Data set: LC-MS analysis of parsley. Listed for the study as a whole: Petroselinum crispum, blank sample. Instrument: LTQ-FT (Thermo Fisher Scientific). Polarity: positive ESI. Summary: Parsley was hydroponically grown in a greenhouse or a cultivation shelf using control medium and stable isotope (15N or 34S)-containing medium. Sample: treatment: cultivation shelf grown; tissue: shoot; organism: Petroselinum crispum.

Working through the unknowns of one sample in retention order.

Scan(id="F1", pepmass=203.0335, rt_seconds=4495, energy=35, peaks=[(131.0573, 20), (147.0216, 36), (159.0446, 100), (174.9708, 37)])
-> Best ion formula, uncertain: C11H7O4+. The spectrum may be mixed.
Peaks:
- m/z 159.0446 C10H7O2+ (loss of CO2)
Ranked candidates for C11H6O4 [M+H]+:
- Bergaptol, O=c1ccc2c(O)c3ccoc3cc2o1 0.45
- not listed 0.55

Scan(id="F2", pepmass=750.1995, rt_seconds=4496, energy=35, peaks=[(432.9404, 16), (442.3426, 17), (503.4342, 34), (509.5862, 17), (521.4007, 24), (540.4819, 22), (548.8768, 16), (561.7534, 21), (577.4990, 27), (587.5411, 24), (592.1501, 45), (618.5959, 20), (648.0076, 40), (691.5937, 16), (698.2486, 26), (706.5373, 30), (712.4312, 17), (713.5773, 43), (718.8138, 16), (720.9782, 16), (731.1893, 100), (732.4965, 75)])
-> Likely multiply charged ion. Another ion of the same compound would help confirm this. The spectrum may be mixed.

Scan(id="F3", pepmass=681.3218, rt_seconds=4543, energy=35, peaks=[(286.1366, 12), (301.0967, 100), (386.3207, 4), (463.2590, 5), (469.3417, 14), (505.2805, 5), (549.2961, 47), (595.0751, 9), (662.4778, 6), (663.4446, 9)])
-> Tentative formulas, best first: C25H53N4O15S+ 0.44. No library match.

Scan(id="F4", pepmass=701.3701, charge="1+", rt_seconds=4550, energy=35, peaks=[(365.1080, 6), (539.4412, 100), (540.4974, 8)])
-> Tentative formulas, best first: C37H60NaO7P2+ 0.11. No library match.

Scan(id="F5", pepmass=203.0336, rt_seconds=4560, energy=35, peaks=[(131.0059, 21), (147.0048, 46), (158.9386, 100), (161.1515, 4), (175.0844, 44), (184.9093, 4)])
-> Likely inorganic or metal-containing ion. This scan alone may not settle the call.

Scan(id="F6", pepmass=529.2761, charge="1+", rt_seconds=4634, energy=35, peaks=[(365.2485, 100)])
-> Tentative formulas, best first: C28H42NaO8+ 0.14. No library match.

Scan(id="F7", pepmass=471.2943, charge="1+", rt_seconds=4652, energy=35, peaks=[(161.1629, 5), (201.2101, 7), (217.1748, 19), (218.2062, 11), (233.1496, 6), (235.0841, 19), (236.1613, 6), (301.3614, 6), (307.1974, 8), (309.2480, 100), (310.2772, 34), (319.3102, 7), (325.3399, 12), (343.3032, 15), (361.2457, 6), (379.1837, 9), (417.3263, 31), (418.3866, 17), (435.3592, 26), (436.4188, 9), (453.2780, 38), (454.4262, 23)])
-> Best ion formula, uncertain: C25H43O8+. Some main peaks are unassigned, so the spectrum may be mixed.

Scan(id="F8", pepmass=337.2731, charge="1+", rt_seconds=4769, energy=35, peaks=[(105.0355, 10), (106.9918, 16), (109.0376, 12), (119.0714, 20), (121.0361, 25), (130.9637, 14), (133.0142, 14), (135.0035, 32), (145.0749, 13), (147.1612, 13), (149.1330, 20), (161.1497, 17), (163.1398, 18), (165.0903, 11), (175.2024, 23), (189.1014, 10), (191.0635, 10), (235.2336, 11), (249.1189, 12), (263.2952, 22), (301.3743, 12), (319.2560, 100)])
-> Best ion formula, uncertain: C21H37O3+. Some main peaks are unassigned, so the spectrum may be mixed.

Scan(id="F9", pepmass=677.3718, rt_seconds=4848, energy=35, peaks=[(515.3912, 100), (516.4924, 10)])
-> Tentative formulas, best first: C31H58NaO14+ 0.43. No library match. The spectrum may be mixed.

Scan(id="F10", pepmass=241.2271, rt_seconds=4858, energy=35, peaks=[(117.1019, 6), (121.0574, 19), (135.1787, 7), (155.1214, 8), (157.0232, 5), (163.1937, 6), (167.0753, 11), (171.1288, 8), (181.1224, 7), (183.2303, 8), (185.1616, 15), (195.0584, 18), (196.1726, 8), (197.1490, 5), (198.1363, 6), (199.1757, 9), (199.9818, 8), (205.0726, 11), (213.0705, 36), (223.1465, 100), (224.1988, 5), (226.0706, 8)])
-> Best ion formula, uncertain: C14H29N2O+. Another ion of the same compound would help confirm this. Some main peaks are unassigned, so the spectrum may be mixed.

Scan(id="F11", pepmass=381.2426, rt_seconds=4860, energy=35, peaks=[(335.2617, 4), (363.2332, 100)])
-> Precursor loses H2O to 363.2332. No formula scored well. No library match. The spectrum may be mixed.

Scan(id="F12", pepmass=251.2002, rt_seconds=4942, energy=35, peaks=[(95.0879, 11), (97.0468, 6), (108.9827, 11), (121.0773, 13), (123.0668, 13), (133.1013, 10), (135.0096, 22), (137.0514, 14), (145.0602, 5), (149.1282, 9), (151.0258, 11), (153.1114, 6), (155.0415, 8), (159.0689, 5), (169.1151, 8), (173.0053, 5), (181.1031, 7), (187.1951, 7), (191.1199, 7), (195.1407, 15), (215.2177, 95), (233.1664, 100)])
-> By mass alone: 133.1013 C10H13+. No formula scored well. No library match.

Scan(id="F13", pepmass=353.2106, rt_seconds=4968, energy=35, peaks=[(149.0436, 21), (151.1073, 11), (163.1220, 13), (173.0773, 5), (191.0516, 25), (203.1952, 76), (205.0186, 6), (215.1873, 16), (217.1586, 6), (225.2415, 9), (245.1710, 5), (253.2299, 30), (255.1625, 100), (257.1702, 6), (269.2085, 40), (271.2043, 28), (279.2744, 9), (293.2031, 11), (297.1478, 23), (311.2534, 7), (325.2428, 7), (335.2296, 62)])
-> Precursor loses C4H8 to 297.1478. By mass alone: 151.1073 C5H15N2O3+. No formula scored well. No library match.

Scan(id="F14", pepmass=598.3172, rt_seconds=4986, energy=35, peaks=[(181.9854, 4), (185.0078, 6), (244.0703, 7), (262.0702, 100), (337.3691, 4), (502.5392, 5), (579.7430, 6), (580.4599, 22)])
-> Tentative formulas, best first: C29H50N3O6P2+ 0.13. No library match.

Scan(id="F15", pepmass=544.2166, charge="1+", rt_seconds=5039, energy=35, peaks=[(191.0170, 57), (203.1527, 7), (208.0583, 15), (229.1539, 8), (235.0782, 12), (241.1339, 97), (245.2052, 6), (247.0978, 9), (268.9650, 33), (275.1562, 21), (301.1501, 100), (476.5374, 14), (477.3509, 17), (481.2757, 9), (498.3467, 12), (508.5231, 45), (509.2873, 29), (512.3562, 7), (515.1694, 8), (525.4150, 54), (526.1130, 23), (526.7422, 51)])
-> Tentative formulas, best first: C20H38N3O12S+ 0.37. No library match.

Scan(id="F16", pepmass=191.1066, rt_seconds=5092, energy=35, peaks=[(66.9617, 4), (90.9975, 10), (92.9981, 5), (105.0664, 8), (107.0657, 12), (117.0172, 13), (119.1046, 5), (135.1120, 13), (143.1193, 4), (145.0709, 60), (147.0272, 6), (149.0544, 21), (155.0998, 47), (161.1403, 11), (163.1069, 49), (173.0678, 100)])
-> Best ion formula, uncertain: C12H15O2+. Some main peaks are unassigned, so the spectrum may be mixed.

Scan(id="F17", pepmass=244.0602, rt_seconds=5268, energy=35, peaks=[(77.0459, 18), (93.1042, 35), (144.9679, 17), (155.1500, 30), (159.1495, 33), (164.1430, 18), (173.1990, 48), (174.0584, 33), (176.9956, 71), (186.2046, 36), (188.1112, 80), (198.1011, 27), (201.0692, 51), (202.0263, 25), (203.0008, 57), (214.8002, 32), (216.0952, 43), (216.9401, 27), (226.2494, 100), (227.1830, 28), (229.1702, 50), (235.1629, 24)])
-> No formula scored well. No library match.

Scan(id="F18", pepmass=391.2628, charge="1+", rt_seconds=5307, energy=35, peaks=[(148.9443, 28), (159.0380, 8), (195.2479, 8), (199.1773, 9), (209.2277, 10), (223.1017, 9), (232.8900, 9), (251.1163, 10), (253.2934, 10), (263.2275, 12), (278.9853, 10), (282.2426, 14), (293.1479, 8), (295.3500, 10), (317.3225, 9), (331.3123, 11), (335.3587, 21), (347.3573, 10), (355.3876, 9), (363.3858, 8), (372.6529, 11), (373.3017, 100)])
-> No formula scored well. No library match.

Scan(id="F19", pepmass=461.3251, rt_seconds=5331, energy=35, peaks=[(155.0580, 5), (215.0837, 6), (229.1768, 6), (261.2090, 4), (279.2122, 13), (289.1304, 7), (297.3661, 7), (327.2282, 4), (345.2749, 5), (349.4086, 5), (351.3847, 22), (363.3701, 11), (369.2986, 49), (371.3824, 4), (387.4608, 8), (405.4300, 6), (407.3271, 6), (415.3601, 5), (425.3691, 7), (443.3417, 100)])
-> Best ion formula, uncertain: C28H45O5+. This scan alone may not settle the call. Some main peaks are unassigned, so the spectrum may be mixed. The spectrum may be mixed.

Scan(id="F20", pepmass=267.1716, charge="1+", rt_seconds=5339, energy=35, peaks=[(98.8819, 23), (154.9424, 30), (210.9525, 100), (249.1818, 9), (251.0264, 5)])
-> Best ion formula, uncertain: C12H28O4P+. Some main peaks are unassigned, so the spectrum may be mixed.

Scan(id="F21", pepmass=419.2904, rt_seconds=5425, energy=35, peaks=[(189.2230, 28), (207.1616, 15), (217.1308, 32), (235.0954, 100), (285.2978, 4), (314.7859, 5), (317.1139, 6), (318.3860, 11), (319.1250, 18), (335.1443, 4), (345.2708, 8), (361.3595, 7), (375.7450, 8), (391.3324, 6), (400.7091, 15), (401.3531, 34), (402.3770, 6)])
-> Best ion formula, uncertain: C24H39N2O4+.

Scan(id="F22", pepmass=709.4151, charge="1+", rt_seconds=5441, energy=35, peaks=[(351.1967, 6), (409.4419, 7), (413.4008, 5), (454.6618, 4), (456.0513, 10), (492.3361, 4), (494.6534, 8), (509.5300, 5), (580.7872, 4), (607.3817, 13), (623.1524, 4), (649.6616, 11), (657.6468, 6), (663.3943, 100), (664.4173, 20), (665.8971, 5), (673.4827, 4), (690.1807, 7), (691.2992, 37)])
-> Best ion formula, uncertain: C38H61O12+. Another ion of the same compound would help confirm this. Some main peaks are unassigned, so the spectrum may be mixed.
